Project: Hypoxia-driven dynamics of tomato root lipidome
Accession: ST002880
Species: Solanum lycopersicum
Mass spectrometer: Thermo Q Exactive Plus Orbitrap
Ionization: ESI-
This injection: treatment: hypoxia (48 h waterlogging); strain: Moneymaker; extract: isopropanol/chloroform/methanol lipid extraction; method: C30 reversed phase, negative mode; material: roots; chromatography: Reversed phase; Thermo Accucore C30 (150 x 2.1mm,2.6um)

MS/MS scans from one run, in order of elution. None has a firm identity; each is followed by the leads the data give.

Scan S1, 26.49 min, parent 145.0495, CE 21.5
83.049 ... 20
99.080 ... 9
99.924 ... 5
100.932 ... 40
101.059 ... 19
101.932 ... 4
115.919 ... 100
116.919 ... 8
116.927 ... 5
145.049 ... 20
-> Reads as inorganic or metal-containing ion. The spectrum may be mixed.

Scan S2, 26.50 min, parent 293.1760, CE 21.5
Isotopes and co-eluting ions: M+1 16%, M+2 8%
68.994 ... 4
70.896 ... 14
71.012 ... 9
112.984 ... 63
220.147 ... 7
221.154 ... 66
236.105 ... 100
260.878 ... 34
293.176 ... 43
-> Likely formula C17H26O4 ([M-H]-, ion C17H25O4-). This scan alone may not settle the call.
Peak assignments: 221.154: C14H21O2- (C3H4O2 lost); 236.105: C13H16O4-•; 293.176: C17H25O4- precursor

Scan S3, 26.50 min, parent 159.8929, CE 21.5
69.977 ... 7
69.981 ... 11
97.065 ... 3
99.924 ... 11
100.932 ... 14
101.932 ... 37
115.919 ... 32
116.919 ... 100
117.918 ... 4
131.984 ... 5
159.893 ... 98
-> Reads as inorganic or metal-containing ion. The spectrum may be mixed.

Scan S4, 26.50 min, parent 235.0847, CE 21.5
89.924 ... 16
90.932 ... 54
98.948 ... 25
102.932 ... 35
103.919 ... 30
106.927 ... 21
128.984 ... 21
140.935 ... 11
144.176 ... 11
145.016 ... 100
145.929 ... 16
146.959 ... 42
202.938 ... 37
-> Reads as inorganic or metal-containing ion. This scan alone may not settle the call.

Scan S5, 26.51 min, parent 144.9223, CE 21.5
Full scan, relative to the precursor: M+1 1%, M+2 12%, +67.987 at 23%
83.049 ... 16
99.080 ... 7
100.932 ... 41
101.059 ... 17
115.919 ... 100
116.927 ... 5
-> Reads as inorganic or metal-containing ion.

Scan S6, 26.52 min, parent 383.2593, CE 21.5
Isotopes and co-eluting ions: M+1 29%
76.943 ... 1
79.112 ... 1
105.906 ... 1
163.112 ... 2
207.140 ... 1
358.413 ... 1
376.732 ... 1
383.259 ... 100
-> Tentative composition C25H35O3-.
Peak assignments: 163.112: C11H15O-; 207.140: C13H19O2-; 383.259: C25H35O3- precursor

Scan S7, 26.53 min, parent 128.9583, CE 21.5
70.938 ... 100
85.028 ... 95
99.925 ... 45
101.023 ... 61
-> Reads as inorganic or metal-containing ion. This scan alone may not settle the call. The spectrum may be mixed.

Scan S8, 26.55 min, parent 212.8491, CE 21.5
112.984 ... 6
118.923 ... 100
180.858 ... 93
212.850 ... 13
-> Reads as inorganic or metal-containing ion. The spectrum may be mixed.

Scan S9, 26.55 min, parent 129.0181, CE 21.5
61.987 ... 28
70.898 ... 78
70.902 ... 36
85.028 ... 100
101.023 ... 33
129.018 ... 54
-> Reads as inorganic or metal-containing ion. This scan alone may not settle the call. The spectrum may be mixed.

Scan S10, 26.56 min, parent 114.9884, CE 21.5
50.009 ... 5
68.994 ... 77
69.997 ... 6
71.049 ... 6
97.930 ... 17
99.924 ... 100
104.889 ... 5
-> Reads as inorganic or metal-containing ion. This scan alone may not settle the call. The spectrum may be mixed.

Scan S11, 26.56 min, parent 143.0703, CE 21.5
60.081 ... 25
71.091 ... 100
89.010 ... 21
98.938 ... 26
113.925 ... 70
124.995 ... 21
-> Reads as inorganic or metal-containing ion. This scan alone may not settle the call. The spectrum may be mixed.

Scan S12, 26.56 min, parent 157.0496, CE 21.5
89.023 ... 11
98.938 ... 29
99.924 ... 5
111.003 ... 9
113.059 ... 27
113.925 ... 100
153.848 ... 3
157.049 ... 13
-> Reads as inorganic or metal-containing ion. The spectrum may be mixed.

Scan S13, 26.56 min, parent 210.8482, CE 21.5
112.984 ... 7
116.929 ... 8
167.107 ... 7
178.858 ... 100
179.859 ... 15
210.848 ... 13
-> Reads as inorganic or metal-containing ion. The spectrum may be mixed.

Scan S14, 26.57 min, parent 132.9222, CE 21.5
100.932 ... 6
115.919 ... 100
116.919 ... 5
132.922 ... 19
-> Reads as inorganic or metal-containing ion. This scan alone may not settle the call.

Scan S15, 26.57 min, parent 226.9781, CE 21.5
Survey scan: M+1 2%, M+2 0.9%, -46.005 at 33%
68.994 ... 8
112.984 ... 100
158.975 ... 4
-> Reads as inorganic or metal-containing ion. This scan alone may not settle the call.

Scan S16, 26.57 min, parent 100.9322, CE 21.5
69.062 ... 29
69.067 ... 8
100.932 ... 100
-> Reads as inorganic or metal-containing ion. This scan alone may not settle the call.

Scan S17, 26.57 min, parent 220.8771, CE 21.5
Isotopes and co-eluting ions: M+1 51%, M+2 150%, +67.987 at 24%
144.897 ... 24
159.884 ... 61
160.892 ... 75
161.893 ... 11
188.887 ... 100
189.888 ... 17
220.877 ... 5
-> Reads as inorganic or metal-containing ion.

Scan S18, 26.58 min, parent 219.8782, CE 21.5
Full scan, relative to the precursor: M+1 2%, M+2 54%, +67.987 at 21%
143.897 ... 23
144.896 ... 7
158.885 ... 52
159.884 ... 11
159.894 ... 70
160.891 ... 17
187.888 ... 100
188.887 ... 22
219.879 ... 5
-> Reads as inorganic or metal-containing ion.

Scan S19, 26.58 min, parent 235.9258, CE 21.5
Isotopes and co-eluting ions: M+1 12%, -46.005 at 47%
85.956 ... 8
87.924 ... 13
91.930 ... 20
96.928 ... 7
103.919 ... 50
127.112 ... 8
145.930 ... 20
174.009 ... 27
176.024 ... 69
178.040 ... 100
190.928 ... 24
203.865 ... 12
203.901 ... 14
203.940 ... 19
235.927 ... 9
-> Reads as inorganic or metal-containing ion.

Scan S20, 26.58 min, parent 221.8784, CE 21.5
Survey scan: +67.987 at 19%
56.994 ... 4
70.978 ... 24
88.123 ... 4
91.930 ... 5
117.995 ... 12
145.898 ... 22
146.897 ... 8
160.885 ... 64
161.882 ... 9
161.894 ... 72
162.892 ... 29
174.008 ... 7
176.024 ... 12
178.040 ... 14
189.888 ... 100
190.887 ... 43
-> Reads as inorganic or metal-containing ion.

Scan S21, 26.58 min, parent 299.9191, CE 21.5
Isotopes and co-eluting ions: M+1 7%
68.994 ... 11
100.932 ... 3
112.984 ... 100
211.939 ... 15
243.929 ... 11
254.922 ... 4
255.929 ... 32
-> Reads as inorganic or metal-containing ion.

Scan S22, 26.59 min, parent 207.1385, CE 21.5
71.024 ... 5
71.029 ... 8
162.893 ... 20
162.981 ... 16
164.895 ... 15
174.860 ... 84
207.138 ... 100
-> Reads as inorganic or metal-containing ion. The spectrum may be mixed.
